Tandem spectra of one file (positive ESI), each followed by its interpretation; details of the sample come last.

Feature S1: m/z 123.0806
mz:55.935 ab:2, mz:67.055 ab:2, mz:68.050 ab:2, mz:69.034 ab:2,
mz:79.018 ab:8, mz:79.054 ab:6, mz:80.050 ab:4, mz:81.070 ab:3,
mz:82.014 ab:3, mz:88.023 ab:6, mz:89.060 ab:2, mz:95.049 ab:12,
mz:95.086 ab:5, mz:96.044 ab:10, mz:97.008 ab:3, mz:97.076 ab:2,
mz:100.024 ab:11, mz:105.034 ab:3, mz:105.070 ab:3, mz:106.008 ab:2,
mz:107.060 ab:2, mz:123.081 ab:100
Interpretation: Likely formula C8H10O ([M+H]+, ion C8H11O+). RT 80 s.

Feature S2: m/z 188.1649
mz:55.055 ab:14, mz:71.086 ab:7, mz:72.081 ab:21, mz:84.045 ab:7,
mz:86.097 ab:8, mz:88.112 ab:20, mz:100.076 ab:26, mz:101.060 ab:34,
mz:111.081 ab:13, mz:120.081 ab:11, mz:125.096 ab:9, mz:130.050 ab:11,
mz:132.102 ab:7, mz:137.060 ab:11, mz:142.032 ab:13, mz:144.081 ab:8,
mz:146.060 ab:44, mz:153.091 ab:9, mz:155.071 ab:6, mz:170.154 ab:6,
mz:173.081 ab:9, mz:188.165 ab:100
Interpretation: Likely formula C10H21NO2 ([M+H]+, ion C10H22NO2+). RT 82 s.
Assigned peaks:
55.055: C4H7+
71.086: C5H11+
72.081: C4H10N+
84.045: C4H6NO+
86.097: C5H12N+
88.112: C5H14N+
100.076: C5H10NO+ (C5H12O lost)
101.060: C5H9O2+ (C5H13N lost)
111.081: C7H11O+ (C3H11NO lost)
125.096: C8H13O+ (C2H9NO lost)
132.102: C6H14NO2+ (C4H8 lost)
170.154: C10H20NO+ (H2O lost)
188.165: precursor

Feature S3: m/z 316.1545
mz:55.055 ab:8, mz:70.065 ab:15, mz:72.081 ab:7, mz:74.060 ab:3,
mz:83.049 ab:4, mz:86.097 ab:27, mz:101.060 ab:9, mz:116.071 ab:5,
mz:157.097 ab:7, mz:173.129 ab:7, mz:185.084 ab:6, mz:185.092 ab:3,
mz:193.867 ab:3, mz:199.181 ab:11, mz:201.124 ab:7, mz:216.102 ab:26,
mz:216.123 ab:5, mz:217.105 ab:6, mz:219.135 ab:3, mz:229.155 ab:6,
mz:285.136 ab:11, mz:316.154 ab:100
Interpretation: Composition C18H22NO4+; not identified further. A better scan would help confirm this. RT 83 s.
Assigned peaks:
55.055: C4H7+
70.065: C4H8N+
72.081: C4H10N+
74.060: C3H8NO+
83.049: C5H7O+
86.097: C5H12N+
101.060: C5H9O2+
116.071: C5H10NO2+
185.084: C12H11NO+•
216.102: C13H14NO2+
216.123: C10H18NO4+
285.136: C17H19NO3+•
316.154: precursor

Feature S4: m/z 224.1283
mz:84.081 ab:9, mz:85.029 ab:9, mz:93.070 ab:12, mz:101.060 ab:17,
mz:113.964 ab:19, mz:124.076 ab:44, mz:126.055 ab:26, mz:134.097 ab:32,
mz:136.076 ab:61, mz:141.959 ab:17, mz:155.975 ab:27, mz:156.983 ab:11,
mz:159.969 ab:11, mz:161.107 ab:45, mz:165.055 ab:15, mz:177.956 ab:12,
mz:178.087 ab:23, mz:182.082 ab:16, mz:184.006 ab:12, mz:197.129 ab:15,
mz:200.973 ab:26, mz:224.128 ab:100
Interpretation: Tentative composition C12H18NO3+. RT 84 s.
Assigned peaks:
84.081: C5H10N+
85.029: C4H5O2+
93.070: C7H9+
101.060: C5H9O2+
124.076: C7H10NO+
126.055: C6H8NO2+ (C6H10O lost)
134.097: C9H12N+ (C3H6O3 lost)
136.076: C8H10NO+ (C4H8O2 lost)
165.055: C9H9O3+ (C3H9N lost)
178.087: C10H12NO2+ (C2H6O lost)
182.082: C9H12NO3+ (C3H6 lost)
224.128: precursor

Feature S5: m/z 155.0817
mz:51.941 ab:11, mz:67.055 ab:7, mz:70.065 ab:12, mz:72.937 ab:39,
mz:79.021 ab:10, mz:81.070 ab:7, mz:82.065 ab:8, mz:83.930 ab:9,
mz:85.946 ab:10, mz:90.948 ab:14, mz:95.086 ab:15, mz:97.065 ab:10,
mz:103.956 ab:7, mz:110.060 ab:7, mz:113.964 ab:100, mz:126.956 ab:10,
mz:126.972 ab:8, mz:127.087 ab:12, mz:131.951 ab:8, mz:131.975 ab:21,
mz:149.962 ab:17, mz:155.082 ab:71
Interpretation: Likely formula C7H10N2O2 ([M+H]+, ion C7H11N2O2+). Some main peaks are unassigned, so the spectrum may be mixed. RT 86 s.

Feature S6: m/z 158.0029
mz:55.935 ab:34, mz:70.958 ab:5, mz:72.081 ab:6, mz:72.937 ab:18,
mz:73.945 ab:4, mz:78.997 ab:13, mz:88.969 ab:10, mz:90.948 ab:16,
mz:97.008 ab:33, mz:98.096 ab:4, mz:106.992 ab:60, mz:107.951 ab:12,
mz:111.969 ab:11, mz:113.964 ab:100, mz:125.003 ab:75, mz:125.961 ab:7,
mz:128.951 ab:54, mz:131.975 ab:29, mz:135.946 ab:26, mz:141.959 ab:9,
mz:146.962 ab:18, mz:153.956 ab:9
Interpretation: Likely inorganic or metal-containing ion. A better scan would help confirm this. RT 88 s.

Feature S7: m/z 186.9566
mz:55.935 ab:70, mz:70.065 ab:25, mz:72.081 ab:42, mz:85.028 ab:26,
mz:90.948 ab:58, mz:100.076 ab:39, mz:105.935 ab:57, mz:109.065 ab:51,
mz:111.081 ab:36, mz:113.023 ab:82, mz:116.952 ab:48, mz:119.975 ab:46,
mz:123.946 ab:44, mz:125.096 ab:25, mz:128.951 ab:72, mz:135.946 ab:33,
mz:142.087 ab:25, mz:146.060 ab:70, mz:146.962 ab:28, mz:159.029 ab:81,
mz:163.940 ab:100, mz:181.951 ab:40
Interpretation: Probably not a sample metabolite as such: iron adduct ion, FeC4H5NO4+. RT 88 s.

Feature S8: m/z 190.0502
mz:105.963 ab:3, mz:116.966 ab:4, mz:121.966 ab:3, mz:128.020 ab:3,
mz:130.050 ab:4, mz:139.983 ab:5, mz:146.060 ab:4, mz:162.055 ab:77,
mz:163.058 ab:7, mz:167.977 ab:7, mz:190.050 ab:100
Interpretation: Likely formula C10H7NO3 ([M+H]+, ion C10H8NO3+). A better scan would help confirm this. RT 88 s.
Possible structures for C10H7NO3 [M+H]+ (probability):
0.26 Kynurenic acid, O=C(O)c1cc(=O)c2ccccc2[nH]1
0.03 (8-hydroxyquinolin-2-yl) formate, O=COc1ccc2cccc(O)c2n1
0.71 other
Assigned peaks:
146.060: C9H8NO+ (CO2 lost)
162.055: C9H8NO2+ (CO lost)
190.050: precursor

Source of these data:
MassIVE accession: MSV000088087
